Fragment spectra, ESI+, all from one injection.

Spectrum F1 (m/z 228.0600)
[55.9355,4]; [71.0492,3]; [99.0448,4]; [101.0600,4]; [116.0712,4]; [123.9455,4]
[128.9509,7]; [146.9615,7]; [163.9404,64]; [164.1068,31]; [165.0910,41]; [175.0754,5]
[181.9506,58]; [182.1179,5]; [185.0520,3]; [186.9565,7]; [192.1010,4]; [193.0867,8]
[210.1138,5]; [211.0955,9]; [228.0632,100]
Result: No formula scored well. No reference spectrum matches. Elutes at 16.6 min.

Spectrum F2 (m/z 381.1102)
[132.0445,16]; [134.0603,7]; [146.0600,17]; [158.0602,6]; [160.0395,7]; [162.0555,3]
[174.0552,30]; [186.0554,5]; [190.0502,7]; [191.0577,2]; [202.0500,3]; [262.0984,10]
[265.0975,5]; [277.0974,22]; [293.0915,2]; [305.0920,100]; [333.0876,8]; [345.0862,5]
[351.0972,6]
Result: Ion C20H17N2O6+, likely [M+H]+ of C20H16N2O6; structure open. (p = 0.76). Elutes at 16.7 min.
Assigned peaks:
  351.0972 C19H15N2O5+ loss of CH2O
  345.0862 C20H13N2O4+ loss of 2 H2O
  333.0876 C19H13N2O4+ loss of CH4O2
  305.0920 C18H13N2O3+ loss of C2H4O3
  277.0974 C17H13N2O2+
  265.0975 C16H13N2O2+
  262.0984 C18H14O2+•
  190.0502 C10H8NO3+
  186.0554 C11H8NO2+
  174.0552 C10H8NO2+
  160.0395 C9H6NO2+
  158.0602 C10H8NO+
  146.0600 C9H8NO+
  134.0603 C8H8NO+
  132.0445 C8H6NO+

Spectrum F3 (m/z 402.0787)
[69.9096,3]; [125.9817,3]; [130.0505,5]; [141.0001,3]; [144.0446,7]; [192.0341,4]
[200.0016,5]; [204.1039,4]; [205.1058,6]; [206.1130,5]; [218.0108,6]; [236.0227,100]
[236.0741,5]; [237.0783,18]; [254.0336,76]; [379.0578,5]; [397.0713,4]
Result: By mass alone: 130.0505 C5H8NO3+. Ranked ion formulas (unconfirmed): C18H16N3O6S+ (score 0.13, explains 85%); C15H17FN3O7S+ (score 0.11, explains 89%). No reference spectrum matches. Elutes at 16.9 min.

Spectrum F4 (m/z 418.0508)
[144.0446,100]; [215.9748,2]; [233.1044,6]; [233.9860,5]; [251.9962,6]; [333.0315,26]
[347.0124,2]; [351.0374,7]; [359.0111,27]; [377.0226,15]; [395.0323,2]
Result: Ranked ion formulas (unconfirmed): C12H20NO11S2+ (score 0.10, explains 85%). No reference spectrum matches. Elutes at 17.0 min.

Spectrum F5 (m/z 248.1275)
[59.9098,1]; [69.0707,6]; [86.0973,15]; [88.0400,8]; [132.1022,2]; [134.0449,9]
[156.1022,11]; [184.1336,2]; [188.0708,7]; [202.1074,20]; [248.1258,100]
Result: By mass alone: 88.0400 C3H6NO2+, 86.0973 C5H12N+, 69.0707 C5H9+. No formula scored well. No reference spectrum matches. Elutes at 17.1 min.

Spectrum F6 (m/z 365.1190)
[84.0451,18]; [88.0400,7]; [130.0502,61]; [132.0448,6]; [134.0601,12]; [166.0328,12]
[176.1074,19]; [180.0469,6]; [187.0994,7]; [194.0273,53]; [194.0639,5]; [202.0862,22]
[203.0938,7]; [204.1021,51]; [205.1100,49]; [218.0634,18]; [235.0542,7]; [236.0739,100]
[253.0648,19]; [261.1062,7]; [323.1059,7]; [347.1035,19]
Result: Ion formula probably C17H21N2O5S+. (p = 0.53). Elutes at 17.1 min.
Assigned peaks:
  323.1059 C15H19N2O4S+ loss of C2H2O
  261.1062 C14H17N2OS+
  253.0648 C11H13N2O3S+
  236.0739 C12H14NO2S+
  235.0542 C11H11N2O2S+
  218.0634 C12H12NOS+
  205.1100 C12H15NO2+•
  204.1021 C12H14NO2+
  202.0862 C12H12NO2+
  194.0639 C10H12NOS+
  194.0273 C9H8NO2S+
  176.1074 C11H14NO+
  166.0328 C8H8NOS+
  134.0601 C8H8NO+
  132.0448 C8H6NO+
  130.0502 C5H8NO3+
  88.0400 C3H6NO2+
  84.0451 C4H6NO+

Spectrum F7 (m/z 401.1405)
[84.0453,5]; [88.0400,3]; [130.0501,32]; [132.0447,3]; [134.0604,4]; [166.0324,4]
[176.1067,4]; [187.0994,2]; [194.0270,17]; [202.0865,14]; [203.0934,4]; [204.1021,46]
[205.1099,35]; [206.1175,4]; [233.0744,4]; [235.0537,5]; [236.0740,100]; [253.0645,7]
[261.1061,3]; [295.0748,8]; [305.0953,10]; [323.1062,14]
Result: By mass alone: 130.0501 C5H8NO3+. Ranked ion formulas (unconfirmed): C17H25N2O7S+ (score 0.13, explains 97%). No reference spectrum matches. Elutes at 17.1 min.

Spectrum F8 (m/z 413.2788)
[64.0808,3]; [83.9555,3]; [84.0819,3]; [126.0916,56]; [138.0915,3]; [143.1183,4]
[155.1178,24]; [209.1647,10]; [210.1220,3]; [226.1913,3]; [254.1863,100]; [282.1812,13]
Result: Ion C20H37N4O5+, likely [M+H]+ of C20H36N4O5; structure open. (p = 0.77). Elutes at 17.3 min.
Assigned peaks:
  282.1812 C14H24N3O3+
  254.1863 C13H24N3O2+
  209.1647 C12H21N2O+
  155.1178 C8H15N2O+
  126.0916 C7H12NO+

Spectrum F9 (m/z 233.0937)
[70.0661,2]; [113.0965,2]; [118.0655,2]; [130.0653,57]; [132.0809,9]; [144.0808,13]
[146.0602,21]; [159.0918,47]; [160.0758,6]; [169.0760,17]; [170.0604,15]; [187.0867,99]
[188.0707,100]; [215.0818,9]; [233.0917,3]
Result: Tentatively O=CNC(Cc1c[nH]c2ccccc12)C(=O)O (C12H12N2O3, [M+H]+). (p = 0.54). Elutes at 17.3 min.
Candidates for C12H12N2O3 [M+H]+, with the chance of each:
  O=CNC(Cc1c[nH]c2ccccc12)C(=O)O, p=54%
  not listed, p=46%
Assigned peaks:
  233.0917 C12H13N2O3+ (precursor)
  215.0818 C12H11N2O2+ loss of H2O
  188.0707 C11H10NO2+ loss of CH3NO
  187.0867 C11H11N2O+ loss of CH2O2
  170.0604 C11H8NO+ loss of CH5NO2
  169.0760 C11H9N2+ loss of CH2O2 + H2O
  160.0758 C10H10NO+ loss of C2H3NO2
  159.0918 C10H11N2+ loss of C2H2O3
  146.0602 C9H8NO+ loss of C3H5NO2
  144.0808 C10H10N+ loss of C2H3NO3
  132.0809 C9H10N+
  130.0653 C9H8N+

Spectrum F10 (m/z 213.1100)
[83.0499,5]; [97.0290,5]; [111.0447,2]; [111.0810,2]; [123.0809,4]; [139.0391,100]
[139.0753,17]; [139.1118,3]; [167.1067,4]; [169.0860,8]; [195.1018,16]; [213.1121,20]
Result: No formula scored well. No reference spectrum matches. Elutes at 17.5 min.

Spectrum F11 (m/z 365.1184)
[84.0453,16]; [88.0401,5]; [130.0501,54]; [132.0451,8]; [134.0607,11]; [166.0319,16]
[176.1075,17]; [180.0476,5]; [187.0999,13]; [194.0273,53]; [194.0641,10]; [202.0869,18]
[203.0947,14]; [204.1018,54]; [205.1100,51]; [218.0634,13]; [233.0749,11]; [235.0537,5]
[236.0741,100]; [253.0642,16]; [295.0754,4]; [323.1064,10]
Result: Ion formula probably C17H21N2O5S+. (p = 0.53). Elutes at 17.5 min.
Assigned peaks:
  323.1064 C15H19N2O4S+ loss of C2H2O
  295.0754 C13H15N2O4S+ loss of C4H6O
  253.0642 C11H13N2O3S+
  236.0741 C12H14NO2S+
  235.0537 C11H11N2O2S+
  233.0749 C12H13N2OS+
  218.0634 C12H12NOS+
  205.1100 C12H15NO2+•
  204.1018 C12H14NO2+
  203.0947 C12H13NO2+•
  202.0869 C12H12NO2+
  194.0641 C10H12NOS+
  194.0273 C9H8NO2S+
  187.0999 C12H13NO+•
  180.0476 C9H10NOS+
  176.1075 C11H14NO+
  166.0319 C8H8NOS+
  134.0607 C8H8NO+
  132.0451 C8H6NO+
  130.0501 C5H8NO3+
  88.0401 C3H6NO2+
  84.0453 C4H6NO+

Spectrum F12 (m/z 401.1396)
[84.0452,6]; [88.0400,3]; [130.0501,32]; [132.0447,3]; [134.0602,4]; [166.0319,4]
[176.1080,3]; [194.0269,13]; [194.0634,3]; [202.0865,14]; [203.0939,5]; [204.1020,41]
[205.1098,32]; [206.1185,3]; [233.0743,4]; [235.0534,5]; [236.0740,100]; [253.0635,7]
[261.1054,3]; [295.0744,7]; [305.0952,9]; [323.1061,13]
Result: By mass alone: 130.0501 C5H8NO3+, 84.0452 C4H6NO+. Ranked ion formulas (unconfirmed): C17H25N2O7S+ (score 0.23, explains 100%). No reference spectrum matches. Elutes at 17.5 min.

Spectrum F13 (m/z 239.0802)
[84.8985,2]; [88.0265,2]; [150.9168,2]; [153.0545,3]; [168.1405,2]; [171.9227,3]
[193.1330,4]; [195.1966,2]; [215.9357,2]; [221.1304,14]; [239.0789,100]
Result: Composition C12H12N2NaO2+; not identified further. Another ion of the same compound would help confirm this. Elutes at 17.8 min.

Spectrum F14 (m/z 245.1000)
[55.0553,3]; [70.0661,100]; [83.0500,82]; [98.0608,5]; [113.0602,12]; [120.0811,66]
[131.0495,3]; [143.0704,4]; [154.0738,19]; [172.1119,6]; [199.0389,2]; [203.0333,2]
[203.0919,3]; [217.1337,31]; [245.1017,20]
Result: By mass alone: 120.0811 C8H10N+, 83.0500 C5H7O+, 70.0661 C4H8N+. No formula scored well. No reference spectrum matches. Elutes at 17.8 min.

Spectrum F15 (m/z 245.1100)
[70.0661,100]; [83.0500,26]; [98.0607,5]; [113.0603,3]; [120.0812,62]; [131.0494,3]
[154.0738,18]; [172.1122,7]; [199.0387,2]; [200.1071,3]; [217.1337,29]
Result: By mass alone: 172.1122 C12H14N+, 120.0812 C8H10N+, 70.0661 C4H8N+. No formula scored well. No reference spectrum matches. Elutes at 17.9 min.

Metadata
Source: Streptomyces coelicolor
Instrument: Diones UltiMate 3000
Preparation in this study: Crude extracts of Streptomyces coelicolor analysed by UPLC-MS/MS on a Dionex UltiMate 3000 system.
Dataset: Streptomyces data August 2019
